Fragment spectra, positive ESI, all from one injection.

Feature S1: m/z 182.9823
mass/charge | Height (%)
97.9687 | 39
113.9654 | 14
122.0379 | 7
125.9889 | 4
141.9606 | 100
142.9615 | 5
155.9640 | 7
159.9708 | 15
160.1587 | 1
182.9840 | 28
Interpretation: Likely inorganic or metal-containing ion. Estimated probability 0.80. RT = 1.5 min

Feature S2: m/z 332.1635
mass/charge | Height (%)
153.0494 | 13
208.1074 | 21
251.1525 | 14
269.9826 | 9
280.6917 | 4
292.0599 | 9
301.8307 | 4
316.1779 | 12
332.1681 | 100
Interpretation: Tentative composition C13H27NNaO7+. This ion alone may not settle the call. RT = 2.0 min

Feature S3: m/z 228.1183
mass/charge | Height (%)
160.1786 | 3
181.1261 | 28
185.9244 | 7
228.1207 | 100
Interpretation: Tentative composition C9H19NNaO4+. This ion alone may not settle the call. RT = 3.1 min

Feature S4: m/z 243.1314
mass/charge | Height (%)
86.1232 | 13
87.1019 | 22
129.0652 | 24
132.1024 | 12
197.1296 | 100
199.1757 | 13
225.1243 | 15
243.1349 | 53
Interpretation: Likely formula C11H18N2O4 ([M+H]+, ion C11H19N2O4+). Class: Carboxylic acids and derivatives. This scan alone may not settle the call. Estimated probability 0.88. RT = 2.3 min.
Chance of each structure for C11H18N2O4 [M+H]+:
- 0.29 Pyroglutamylleucine, CC(C)CC(NC(=O)C1CCC(=O)N1)C(=O)O
- 0.20 PyroglutamylIsoleucine, CCC(C)C(NC(=O)C1CCC(=O)N1)C(=O)O
- 0.18 2-[(5-oxopyrrolidine-2-carbonyl)amino]hexanoic acid, CCCCC(NC(=O)C1CCC(=O)N1)C(=O)O
- 0.33 none of these
Assigned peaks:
- 129.0652 C5H9N2O2+
- 132.1024 C6H14NO2+
- 197.1296 C10H17N2O2+
- 225.1243 C11H17N2O3+
- 243.1349 C11H19N2O4+ (precursor)

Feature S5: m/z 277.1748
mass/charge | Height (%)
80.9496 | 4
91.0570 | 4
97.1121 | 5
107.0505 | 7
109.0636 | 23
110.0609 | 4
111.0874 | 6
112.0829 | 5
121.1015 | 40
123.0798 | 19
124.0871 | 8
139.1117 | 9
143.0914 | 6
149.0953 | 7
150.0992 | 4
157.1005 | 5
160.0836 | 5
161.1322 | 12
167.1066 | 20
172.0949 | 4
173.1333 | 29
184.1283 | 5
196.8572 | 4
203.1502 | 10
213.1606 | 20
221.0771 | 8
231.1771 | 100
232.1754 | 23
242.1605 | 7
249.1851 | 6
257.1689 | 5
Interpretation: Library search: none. No confident formula. Neutral losses: CH2O2 + H2O to 213.1606. Fragments with one fitting formula: 121.1015 C9H13+. RT = 4.3 min

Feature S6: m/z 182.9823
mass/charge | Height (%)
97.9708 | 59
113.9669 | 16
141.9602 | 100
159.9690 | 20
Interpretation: Likely inorganic or metal-containing ion. Estimated probability 0.80. RT = 3.1 min

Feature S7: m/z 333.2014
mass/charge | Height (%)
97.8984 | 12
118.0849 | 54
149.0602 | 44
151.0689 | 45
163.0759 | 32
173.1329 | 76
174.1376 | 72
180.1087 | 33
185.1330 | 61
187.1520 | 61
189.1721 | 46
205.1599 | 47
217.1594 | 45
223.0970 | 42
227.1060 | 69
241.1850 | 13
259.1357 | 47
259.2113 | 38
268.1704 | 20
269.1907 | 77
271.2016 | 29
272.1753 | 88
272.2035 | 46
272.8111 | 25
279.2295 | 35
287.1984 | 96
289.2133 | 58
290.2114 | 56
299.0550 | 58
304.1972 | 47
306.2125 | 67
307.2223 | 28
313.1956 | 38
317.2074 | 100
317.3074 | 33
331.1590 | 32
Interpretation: The ion is C20H29O4+. This scan alone may not settle the call. RT = 4.6 min

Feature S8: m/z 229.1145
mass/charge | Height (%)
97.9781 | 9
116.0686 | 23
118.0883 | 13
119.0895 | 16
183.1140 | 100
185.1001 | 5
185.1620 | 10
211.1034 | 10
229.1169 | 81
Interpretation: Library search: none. No confident formula. Neutral losses: H2O to 211.1034. Fragments with one fitting formula: 116.0686 C5H10NO2+. RT = 1.6 min

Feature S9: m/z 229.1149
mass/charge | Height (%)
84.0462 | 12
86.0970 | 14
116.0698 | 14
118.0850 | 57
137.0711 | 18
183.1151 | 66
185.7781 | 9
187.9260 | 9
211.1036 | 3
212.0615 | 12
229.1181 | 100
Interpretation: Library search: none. No confident formula. Fragments with one fitting formula: 118.0850 C5H12NO2+, 116.0698 C5H10NO2+, 86.0970 C5H12N+. Commonly read as 86.0970 (leucine or isoleucine immonium), though other structures fit. RT = 1.5 min

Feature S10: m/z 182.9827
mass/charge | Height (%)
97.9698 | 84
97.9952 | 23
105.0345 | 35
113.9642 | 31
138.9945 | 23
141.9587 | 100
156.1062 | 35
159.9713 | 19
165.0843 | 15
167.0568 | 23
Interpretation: Likely inorganic or metal-containing ion. Estimated probability 0.80. RT = 2.9 min

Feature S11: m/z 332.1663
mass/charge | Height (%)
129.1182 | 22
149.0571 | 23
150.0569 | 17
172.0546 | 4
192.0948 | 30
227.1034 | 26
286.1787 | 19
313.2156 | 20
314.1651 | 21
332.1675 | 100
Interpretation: The ion is C13H27NNaO7+. This ion alone may not settle the call. Some main peaks are unassigned, so the spectrum may be mixed. RT = 2.0 min

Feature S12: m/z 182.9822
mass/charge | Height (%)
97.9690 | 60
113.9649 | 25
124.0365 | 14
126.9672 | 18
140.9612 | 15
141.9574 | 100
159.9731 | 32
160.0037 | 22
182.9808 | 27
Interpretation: Likely inorganic or metal-containing ion. Estimated probability 0.80. RT = 3.1 min

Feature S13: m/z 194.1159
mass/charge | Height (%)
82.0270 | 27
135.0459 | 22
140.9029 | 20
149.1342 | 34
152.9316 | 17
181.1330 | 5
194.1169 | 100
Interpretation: Tentative composition C11H16NO2+. This scan alone may not settle the call. RT = 4.5 min

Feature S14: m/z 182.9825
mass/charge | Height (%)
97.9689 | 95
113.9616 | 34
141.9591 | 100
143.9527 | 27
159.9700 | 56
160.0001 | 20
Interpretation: Likely inorganic or metal-containing ion. Estimated probability 0.80. RT = 2.9 min

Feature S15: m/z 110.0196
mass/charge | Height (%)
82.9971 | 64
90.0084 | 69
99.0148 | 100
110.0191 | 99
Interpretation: Reads as magnesium adduct ion (MgC2H4N3O+). This scan alone may not settle the call. Estimated probability 0.90. RT = 2.4 min

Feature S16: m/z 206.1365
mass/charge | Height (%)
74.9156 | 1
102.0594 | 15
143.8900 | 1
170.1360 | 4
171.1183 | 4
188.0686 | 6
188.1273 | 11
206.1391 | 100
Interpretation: The ion is C9H20NO4+. This scan alone may not settle the call. RT = 1.8 min

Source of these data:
Instrument: maXis
Study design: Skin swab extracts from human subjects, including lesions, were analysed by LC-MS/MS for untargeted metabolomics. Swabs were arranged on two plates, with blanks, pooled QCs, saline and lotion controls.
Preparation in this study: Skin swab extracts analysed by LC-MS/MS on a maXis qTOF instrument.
Run type: pooled QC
Study: skin swabs
Keywords: skin swabs, lesions
